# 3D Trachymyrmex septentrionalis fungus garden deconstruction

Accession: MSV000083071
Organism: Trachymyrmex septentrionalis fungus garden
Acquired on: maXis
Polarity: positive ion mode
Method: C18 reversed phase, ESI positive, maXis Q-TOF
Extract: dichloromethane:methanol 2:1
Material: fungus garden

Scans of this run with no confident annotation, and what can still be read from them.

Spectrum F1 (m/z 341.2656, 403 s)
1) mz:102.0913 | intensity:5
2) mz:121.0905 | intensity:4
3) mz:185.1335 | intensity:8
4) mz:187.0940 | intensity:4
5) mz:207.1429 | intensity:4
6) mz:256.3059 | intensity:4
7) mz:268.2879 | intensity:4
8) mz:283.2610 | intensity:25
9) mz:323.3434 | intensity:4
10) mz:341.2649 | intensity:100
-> No formula scored well. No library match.

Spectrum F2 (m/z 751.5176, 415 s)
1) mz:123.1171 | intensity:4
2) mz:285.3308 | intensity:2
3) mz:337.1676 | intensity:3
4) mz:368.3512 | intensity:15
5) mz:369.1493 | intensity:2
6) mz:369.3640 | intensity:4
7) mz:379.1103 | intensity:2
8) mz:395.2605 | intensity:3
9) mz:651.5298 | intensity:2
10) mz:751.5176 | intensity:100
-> By mass alone: 123.1171 C9H15+. No formula scored well. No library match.

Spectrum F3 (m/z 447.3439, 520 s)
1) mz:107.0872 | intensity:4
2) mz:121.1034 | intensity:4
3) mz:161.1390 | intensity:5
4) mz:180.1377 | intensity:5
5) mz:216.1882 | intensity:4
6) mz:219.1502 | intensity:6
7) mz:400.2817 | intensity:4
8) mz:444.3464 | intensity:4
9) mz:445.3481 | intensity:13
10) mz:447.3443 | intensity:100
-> No formula scored well. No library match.

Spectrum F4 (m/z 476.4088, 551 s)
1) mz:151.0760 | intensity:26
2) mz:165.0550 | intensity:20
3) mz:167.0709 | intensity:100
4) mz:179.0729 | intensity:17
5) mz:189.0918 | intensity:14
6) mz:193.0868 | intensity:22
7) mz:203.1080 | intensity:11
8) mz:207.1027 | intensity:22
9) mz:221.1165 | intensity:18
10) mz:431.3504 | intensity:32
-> Ion formula probably C30H54NO3+. The call may need more than this one scan. Confidence 0.55.
Peak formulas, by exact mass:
  221.1165 C13H17O3+
  207.1027 C12H15O3+
  203.1080 C13H15O2+
  193.0868 C11H13O3+
  189.0918 C12H13O2+
  167.0709 C9H11O3+
  165.0550 C9H9O3+
  151.0760 C9H11O2+
